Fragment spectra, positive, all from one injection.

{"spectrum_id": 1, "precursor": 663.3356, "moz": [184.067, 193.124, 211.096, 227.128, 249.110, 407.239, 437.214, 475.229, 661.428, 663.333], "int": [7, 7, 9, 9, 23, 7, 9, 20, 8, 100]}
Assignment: Likely formula C33H52O12 ([M+Na]+, ion C33H52NaO12+). This ion alone may not settle the call. Estimated probability 0.83. It comes off at 5.6 min.

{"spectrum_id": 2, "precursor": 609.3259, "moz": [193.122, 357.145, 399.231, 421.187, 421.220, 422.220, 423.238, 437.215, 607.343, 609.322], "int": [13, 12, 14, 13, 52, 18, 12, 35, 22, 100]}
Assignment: Ion formula probably C30H50NaO11+. This ion alone may not settle the call. It comes off at 5.6 min.

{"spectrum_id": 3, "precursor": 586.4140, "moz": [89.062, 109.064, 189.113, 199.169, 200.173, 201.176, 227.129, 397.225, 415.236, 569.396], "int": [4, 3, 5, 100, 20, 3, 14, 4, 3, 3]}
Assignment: Peaks explained: 227.129 C12H19O4+, 199.169 C12H23O2+, 189.113 C9H17O4+. Likely CCCCCCCCCC(=O)OCCOCCOCCOCCOCCOCCOCCOCCOCCO (C28H56O11, [M+NH4]+). Estimated probability 0.71. It comes off at 5.6 min.
Ranked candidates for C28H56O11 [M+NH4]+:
  0.71 CCCCCCCCCC(=O)OCCOCCOCCOCCOCCOCCOCCOCCOCCO
  0.29 something else

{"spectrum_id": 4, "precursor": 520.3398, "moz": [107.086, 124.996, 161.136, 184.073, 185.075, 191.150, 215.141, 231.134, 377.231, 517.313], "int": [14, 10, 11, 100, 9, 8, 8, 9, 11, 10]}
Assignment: Peaks explained: 184.073 C5H15NO4P+, 107.086 C8H11+. A weak lead: LPC 18:2, C26H50NO7P, [M+H]+. Estimated probability 0.58. It comes off at 5.8 min.

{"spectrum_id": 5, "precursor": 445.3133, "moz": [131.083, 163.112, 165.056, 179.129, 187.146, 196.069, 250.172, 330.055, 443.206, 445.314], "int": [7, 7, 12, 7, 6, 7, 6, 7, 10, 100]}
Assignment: Ion formula probably C22H46NaO7+. This ion alone may not settle the call. It comes off at 5.9 min.

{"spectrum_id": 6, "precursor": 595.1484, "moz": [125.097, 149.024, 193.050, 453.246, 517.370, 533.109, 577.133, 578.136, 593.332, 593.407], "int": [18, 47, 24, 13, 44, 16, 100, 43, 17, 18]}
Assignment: Small ions: 125.097 C8H13O+. No confident formula. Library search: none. It comes off at 6.0 min.

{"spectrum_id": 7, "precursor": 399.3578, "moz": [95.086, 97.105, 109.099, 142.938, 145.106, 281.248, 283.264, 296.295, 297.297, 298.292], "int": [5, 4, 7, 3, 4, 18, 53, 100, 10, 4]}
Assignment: Assigned ions: 296.295 C19H38NO+, 283.264 C18H35O2+, 281.248 C18H33O2+, 95.086 C7H11+. Likely pendecamaine, CCCCCCCCCCCCCCCC(=O)NCCC[N+](C)(C)CC(=O)[O-] or a close isomer (C23H46N2O3, [M+H]+). Estimated probability 0.79. It comes off at 6.0 min.
Ranked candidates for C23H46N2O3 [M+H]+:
  0.79 pendecamaine, CCCCCCCCCCCCCCCC(=O)NCCC[N+](C)(C)CC(=O)[O-]
  0.21 something else

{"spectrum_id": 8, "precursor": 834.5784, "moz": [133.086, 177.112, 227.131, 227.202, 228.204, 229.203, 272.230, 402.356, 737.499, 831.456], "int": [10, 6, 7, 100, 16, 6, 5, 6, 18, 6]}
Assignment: Likely CCCCCCCCCCCC(=O)OCCOCCOCCOCCOCCOCCOCCOCCOCCOCCOCCOCCOCCOCCO or a close isomer (C40H80O16, [M+NH4]+). A better scan would help confirm this. Estimated probability 0.71. It comes off at 6.2 min.
Ranked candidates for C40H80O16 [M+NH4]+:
  0.71 CCCCCCCCCCCC(=O)OCCOCCOCCOCCOCCOCCOCCOCCOCCOCCOCCOCCOCCOCCO
  0.29 something else

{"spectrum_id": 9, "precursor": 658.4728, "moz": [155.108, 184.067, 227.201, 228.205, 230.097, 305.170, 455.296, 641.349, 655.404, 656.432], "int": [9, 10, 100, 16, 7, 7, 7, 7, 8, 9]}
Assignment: Small ions: 155.108 C9H15O2+. No confident formula. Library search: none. It comes off at 6.3 min.

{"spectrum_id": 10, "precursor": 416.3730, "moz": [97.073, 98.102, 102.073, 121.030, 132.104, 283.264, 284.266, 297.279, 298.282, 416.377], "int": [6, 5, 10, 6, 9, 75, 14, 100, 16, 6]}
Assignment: Ion formula probably C24H50NO4+. A better scan would help confirm this. Estimated probability 0.69. It comes off at 6.5 min.

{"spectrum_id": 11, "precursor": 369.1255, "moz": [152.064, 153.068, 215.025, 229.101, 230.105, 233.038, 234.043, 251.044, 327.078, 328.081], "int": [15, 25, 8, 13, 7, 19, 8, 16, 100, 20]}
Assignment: Precursor loses C3H6 to 327.078. Ion formula probably C21H22O4P+. A better scan would help confirm this. Estimated probability 0.87. It comes off at 6.5 min.

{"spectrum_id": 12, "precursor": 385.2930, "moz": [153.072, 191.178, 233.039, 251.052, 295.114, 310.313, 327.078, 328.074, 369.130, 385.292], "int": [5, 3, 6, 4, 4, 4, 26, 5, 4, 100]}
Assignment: Ion formula probably C20H42NaO5+. This ion alone may not settle the call. It comes off at 6.6 min.

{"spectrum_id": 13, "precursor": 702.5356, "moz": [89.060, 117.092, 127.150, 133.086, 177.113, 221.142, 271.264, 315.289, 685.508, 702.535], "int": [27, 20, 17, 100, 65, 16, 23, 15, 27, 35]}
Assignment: Precursor loses NH3 to 685.508. Assigned ions: 685.508 C35H73O12+, 177.113 C8H17O4+, 133.086 C6H13O3+, 89.060 C4H9O2+. Likely formula C35H72O12 ([M+NH4]+, ion C35H76NO12+). Class: Organooxygen compounds. Estimated probability 0.75. It comes off at 6.6 min.
Ranked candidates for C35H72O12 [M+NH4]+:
  0.31 CCCCCCCCCCCCCOCCOCCOCCOCCOCCOCCOCCOCCOCCOCCOCCO
  0.05 CC(C)CCCCCCCCCCOCCOCCOCCOCCOCCOCCOCCOCCOCCOCCOCCO
  0.64 something else

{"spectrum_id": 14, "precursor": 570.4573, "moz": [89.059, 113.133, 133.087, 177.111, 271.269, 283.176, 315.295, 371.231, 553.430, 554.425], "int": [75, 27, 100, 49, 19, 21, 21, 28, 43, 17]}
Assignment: Precursor loses NH3 to 553.430. Assigned ions: 553.430 C29H61O9+, 283.176 C12H27O7+, 113.133 C8H17+, 89.059 C4H9O2+. Likely formula C29H60O9 ([M+NH4]+, ion C29H64NO9+). It comes off at 6.7 min.

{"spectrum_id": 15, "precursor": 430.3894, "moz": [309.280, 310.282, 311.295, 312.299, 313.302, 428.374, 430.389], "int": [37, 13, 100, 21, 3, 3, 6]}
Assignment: [M]+ of C25H52NO4; a weak lead is bis(2-hydroxyethyl)-methyl-(2-octadecanoyloxyethyl)azanium, CCCCCCCCCCCCCCCCCC(=O)OCC[N+](C)(CCO)CCO or something close to it. A better scan would help confirm this. Estimated probability 0.52. It comes off at 6.7 min.
Ranked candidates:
  0.52 bis(2-hydroxyethyl)-methyl-(2-octadecanoyloxyethyl)azanium, CCCCCCCCCCCCCCCCCC(=O)OCC[N+](C)(CCO)CCO as [M]+
  0.03 2-(2-prop-2-enoxyethoxy)ethyl octadecanoate, C=CCOCCOCCOC(=O)CCCCCCCCCCCCCCCCC as [M+NH4]+
  0.03 2-[2-[2-(methylamino)ethoxy]ethoxy]ethyl octadecanoate, CCCCCCCCCCCCCCCCCC(=O)OCCOCCOCCNC as [M+H]+
  0.42 something else

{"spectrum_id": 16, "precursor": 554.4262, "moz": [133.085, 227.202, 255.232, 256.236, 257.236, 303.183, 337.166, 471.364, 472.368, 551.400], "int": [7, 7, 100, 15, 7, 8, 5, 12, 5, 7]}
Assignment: Ion formula probably C28H60NO9+. Estimated probability 0.57. It comes off at 6.9 min.

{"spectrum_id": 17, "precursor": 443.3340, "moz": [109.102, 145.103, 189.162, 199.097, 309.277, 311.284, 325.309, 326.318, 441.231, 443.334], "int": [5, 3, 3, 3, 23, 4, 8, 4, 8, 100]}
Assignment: Ion formula probably C23H48NaO6+. This ion alone may not settle the call. It comes off at 6.9 min.

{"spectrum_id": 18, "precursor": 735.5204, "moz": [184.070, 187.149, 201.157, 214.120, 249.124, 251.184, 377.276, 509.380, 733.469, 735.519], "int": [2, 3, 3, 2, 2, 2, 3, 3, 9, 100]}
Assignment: Ion formula probably C37H76NaO12+. A better scan would help confirm this. It comes off at 7.0 min.

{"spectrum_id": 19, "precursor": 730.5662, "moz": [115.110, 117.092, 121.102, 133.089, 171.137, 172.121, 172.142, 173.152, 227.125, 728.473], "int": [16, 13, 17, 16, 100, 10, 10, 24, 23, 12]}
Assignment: Ion formula probably C37H80NO12+. A better scan would help confirm this. Estimated probability 0.77. It comes off at 7.0 min.
Ranked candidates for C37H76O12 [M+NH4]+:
  0.11 CCCCOCC(C)OCC(C)OCC(C)OCC(C)OCC(C)OCC(C)OCC(C)OCC(C)OCC(C)OCC(C)OCC(C)O
  0.89 something else

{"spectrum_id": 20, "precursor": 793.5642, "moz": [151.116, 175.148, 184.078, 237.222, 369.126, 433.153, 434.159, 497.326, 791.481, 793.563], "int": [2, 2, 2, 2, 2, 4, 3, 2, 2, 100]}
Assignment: Ion formula probably C40H82NaO13+. This ion alone may not settle the call. It comes off at 7.2 min.

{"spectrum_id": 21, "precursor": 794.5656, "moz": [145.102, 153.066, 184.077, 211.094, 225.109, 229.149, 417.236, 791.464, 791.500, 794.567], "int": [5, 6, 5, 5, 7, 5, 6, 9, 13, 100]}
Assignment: Ion formula probably C45H81NO8P+. A better scan would help confirm this. It comes off at 7.2 min.

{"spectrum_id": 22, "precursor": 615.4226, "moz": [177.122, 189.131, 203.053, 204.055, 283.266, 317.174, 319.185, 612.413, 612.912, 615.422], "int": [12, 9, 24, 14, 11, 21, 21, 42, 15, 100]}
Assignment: Ion formula probably C35H60NaO7+. It comes off at 7.3 min.

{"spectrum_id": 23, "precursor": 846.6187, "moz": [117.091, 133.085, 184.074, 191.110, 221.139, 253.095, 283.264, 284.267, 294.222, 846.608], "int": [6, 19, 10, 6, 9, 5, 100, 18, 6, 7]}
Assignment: Fragments: 294.222 C21H28N+, 283.264 C18H35O2+, 184.074 C5H15NO4P+, 117.091 C6H13O2+. Ion formula probably C46H89NO10P+. Estimated probability 0.59. It comes off at 7.4 min.

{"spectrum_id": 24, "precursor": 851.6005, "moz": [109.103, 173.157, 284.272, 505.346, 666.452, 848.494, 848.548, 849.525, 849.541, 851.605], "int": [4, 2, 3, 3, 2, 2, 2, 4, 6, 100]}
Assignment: Ion formula probably C43H88NaO14+. This ion alone may not settle the call. It comes off at 7.4 min.

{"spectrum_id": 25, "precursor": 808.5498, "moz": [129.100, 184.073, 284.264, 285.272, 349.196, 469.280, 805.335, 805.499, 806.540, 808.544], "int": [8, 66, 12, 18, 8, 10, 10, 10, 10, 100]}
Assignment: Main product ions: 349.196 C27H25+, 184.073 C5H15NO4P+. Ion formula probably C45H79NO9P+. It comes off at 7.4 min.

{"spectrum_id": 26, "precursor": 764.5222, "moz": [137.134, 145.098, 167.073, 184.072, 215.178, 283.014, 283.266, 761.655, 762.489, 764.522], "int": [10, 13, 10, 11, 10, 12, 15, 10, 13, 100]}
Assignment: Fragment formulas: 215.178 C16H23+, 184.072 C5H15NO4P+. Ion formula probably C43H75NO8P+. Estimated probability 0.58. It comes off at 7.4 min.

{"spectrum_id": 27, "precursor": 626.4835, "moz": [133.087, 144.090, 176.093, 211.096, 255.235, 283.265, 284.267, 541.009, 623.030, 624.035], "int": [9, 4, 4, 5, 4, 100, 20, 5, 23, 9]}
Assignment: [M+NH4]+ of C32H64O10; a weak lead is CCCCCCCCCCCCCCCC(=O)OCCOCCOCCOCCOCCOCCOCCOCCO or something close to it. A better scan would help confirm this. Estimated probability 0.65. It comes off at 7.5 min.
Ranked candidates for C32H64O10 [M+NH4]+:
  0.65 CCCCCCCCCCCCCCCC(=O)OCCOCCOCCOCCOCCOCCOCCOCCO
  0.35 something else

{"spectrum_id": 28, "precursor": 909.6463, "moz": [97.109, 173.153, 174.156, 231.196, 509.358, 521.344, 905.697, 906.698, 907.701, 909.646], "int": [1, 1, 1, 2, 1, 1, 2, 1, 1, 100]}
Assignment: Ion formula probably C46H94NaO15+. This ion alone may not settle the call. It comes off at 7.6 min.

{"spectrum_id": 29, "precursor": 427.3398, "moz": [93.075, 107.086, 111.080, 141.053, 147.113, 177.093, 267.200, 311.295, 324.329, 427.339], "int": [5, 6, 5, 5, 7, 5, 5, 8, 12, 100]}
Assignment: Small ions: 107.086 C8H11+. No confident formula. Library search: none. It comes off at 7.6 min.

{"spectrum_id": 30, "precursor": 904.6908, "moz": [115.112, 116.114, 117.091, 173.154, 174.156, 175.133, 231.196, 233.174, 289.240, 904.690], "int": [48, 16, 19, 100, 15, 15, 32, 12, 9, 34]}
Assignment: Assigned ions: 231.196 C13H27O3+, 173.154 C10H21O2+, 115.112 C7H15O+. Ion formula probably C46H98NO15+. Estimated probability 0.66. It comes off at 7.6 min.
Ranked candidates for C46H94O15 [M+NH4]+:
  0.43 CCCCOCC(C)OCC(C)OCC(C)OCC(C)OCC(C)OCC(C)OCC(C)OCC(C)OCC(C)OCC(C)OCC(C)OCC(C)OCC(C)OCC(C)O
  0.09 CCCCOC(C)COC(C)COC(C)COC(C)COC(C)COC(C)COC(C)COC(C)COC(C)COC(C)COC(C)COC(C)COC(C)COC(C)CO
  0.48 something else

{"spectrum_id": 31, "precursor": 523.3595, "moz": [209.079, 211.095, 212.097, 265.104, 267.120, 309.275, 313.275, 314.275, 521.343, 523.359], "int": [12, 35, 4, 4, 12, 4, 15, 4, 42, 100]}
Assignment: Main product ions: 313.275 C19H37O3+, 211.095 C9H16NaO4+. The ion is C28H52NaO7+. Estimated probability 1.00. It comes off at 7.7 min.

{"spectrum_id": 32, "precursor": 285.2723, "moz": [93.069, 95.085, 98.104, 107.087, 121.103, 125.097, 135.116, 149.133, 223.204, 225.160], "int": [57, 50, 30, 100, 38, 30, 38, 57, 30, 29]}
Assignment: No confident formula. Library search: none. It comes off at 7.7 min.

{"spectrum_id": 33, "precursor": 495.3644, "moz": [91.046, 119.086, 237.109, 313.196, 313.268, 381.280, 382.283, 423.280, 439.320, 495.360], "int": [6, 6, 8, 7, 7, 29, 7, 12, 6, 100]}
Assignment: Small ions: 119.086 C9H11+. No confident formula. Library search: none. It comes off at 7.8 min.

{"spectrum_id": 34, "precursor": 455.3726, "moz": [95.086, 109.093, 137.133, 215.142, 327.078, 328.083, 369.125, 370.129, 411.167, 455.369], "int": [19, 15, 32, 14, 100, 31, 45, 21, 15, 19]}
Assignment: Ion formula probably C27H51O5+. This ion alone may not settle the call. Much of the strong signal is not assigned to this ion. It comes off at 7.8 min.

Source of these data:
Source: Homo sapiens
Mass spectrometer: maXis
Preparation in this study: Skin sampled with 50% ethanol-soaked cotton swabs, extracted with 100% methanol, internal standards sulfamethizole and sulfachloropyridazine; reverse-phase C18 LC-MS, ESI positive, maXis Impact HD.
Time: lab visit
Treatment: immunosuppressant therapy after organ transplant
Extract: methanol 100%
Material: hand skin swab
Side: Left
Method: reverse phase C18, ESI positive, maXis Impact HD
Clinical group: transplant recipients, chronic illness
Study: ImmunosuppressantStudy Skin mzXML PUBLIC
